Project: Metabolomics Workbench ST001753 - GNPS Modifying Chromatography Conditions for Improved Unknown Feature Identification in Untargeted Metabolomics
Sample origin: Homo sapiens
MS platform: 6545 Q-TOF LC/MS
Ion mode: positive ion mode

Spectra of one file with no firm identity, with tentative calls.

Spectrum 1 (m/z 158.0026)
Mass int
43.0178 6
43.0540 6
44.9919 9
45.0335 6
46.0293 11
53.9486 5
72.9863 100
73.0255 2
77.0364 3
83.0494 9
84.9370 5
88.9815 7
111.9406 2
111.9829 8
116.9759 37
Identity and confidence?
Likely inorganic or metal-containing ion.

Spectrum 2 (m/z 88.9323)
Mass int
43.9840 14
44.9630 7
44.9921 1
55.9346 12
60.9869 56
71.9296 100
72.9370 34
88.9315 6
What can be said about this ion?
Likely inorganic or metal-containing ion.

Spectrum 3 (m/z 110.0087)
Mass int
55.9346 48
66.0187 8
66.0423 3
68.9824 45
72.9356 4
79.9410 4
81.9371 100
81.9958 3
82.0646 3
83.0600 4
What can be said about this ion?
Likely inorganic or metal-containing ion.

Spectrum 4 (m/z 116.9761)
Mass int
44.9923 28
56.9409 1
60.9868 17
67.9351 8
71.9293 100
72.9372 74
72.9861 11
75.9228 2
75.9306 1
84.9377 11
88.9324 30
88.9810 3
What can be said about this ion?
Likely inorganic or metal-containing ion.

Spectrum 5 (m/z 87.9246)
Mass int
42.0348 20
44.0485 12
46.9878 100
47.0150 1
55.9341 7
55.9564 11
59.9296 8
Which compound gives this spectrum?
Likely inorganic or metal-containing ion.

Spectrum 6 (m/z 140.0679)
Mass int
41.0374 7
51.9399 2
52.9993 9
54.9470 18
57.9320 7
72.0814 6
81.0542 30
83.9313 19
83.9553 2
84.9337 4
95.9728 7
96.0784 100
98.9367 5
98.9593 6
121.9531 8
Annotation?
Best ion formula, uncertain: C5H11NNaO2+. The call may need more than this one scan.
Peak formulas, by exact mass: 96.0784: C4H11NNa+ (loss of CO2) | 72.0814: C4H10N+ (loss of CHNaO2) | 52.9993: CH2NaO+ (loss of C4H9NO)

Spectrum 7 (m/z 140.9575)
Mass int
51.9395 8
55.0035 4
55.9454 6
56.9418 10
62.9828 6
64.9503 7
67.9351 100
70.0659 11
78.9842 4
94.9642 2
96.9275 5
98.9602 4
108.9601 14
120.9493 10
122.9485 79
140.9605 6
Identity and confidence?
Likely inorganic or metal-containing ion.

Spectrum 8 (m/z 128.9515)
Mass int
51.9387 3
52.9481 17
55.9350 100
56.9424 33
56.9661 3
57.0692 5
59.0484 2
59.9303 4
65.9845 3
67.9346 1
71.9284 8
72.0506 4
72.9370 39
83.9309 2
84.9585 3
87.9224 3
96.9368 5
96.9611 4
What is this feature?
Likely inorganic or metal-containing ion.

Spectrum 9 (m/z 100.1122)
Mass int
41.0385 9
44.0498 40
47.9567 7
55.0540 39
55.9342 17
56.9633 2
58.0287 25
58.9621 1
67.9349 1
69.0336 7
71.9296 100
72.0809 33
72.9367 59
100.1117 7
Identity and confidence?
Ion C6H14N+, likely [M+H]+ of C6H13N; structure open. Much of the strong signal is not assigned to this ion.

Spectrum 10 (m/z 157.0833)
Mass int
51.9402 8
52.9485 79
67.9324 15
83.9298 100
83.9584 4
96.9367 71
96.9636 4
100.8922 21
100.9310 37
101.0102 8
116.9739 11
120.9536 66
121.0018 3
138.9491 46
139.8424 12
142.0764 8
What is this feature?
Likely inorganic or metal-containing ion.

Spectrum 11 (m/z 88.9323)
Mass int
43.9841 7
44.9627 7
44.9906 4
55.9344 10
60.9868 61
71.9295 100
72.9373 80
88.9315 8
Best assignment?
Likely inorganic or metal-containing ion.

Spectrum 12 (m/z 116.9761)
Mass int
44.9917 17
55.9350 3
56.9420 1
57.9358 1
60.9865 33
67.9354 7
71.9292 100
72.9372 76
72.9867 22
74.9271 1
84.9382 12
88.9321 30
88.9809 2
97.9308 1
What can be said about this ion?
Likely inorganic or metal-containing ion.

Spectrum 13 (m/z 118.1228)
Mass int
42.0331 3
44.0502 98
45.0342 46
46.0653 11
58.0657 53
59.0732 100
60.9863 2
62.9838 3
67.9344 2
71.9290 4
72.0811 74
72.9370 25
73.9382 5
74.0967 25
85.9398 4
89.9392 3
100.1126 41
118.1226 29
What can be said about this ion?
[M+H]+ of C6H15NO, probably N,N-Diethylethanolamine, CCN(CC)CCO. Class: Organonitrogen compounds.
Peak formulas, by exact mass: 118.1226: C6H16NO+ precursor | 100.1126: C6H14N+ (loss of H2O) | 74.0967: C4H12N+ (loss of C2H4O) | 72.0811: C4H10N+ (loss of C2H6O) | 58.0657: C3H8N+ (loss of C3H8O) | 46.0653: C2H8N+ (loss of C4H8O) | 45.0342: C2H5O+ (loss of C4H11N) | 44.0502: C2H6N+ (loss of C4H10O)
Structure candidates for C6H15NO [M+H]+, most likely first: N,N-Diethylethanolamine, CCN(CC)CCO (79%) | something else (21%)

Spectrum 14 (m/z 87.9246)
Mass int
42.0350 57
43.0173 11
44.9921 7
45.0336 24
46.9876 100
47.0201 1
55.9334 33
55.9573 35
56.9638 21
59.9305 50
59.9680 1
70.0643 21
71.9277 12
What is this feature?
Mass differences fit CO to 59.9305. No formula scored well. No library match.

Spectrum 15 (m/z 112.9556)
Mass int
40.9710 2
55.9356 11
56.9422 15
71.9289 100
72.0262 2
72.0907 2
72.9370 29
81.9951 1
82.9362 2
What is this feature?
Likely inorganic or metal-containing ion.

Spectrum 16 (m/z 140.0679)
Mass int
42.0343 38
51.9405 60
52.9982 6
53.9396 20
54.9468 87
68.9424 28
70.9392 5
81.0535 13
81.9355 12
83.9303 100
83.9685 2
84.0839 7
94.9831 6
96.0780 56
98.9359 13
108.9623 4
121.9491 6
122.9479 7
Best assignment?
Best ion formula, uncertain: C5H11NNaO2+. The call may need more than this one scan. Much of the strong signal is not assigned to this ion.

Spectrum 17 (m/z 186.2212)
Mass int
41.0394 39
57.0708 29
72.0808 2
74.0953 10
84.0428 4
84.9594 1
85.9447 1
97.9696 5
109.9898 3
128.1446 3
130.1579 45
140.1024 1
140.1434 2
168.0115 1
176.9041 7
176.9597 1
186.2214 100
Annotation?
Best ion formula, uncertain: C12H28N+. The call may need more than this one scan.
Peak formulas, by exact mass: 186.2214: C12H28N+ precursor | 130.1579: C8H20N+ (loss of C4H8) | 74.0953: C4H12N+ (loss of C8H16) | 72.0808: C4H10N+ (loss of C8H18) | 41.0394: C3H5+ (loss of C9H23N)

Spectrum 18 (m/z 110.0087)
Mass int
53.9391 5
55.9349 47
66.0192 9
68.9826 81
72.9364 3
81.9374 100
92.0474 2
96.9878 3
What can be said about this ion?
Likely inorganic or metal-containing ion.

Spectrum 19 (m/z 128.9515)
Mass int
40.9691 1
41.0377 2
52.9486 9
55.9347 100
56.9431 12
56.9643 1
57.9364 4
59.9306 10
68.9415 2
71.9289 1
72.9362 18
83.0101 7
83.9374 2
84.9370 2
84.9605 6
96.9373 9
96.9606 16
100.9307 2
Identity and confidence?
Likely inorganic or metal-containing ion.

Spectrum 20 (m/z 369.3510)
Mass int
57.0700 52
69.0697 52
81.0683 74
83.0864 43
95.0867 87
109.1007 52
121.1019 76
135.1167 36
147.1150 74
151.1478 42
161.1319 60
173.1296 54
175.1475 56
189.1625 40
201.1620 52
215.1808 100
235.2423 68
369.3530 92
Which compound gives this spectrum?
Fragments with one fitting formula: 161.1319 C12H17+, 151.1478 C11H19+, 135.1167 C10H15+, 121.1019 C9H13+, 109.1007 C8H13+, 69.0697 C5H9+, 57.0700 C4H9+. No formula scored well. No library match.

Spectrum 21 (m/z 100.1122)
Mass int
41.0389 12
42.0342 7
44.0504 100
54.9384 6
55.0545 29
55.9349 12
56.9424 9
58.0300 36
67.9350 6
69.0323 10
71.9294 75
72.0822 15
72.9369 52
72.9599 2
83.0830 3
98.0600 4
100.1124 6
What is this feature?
Ion C6H14N+, likely [M+H]+ of C6H13N; structure open.

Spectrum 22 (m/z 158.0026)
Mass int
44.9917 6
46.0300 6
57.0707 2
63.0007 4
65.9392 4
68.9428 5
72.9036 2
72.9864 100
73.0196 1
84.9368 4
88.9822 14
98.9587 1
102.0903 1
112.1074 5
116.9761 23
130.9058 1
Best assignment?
Likely inorganic or metal-containing ion.

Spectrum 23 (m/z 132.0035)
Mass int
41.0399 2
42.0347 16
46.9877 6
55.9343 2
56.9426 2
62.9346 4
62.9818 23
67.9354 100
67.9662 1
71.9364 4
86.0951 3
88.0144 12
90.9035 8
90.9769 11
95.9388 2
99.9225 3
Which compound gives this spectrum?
Likely inorganic or metal-containing ion.

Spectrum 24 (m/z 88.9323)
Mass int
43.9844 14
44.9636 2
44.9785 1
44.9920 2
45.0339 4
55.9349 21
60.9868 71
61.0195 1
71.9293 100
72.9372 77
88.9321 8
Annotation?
Likely inorganic or metal-containing ion.

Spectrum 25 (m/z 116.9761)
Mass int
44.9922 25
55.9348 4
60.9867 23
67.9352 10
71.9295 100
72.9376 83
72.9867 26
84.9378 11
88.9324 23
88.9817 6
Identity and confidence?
Likely inorganic or metal-containing ion.
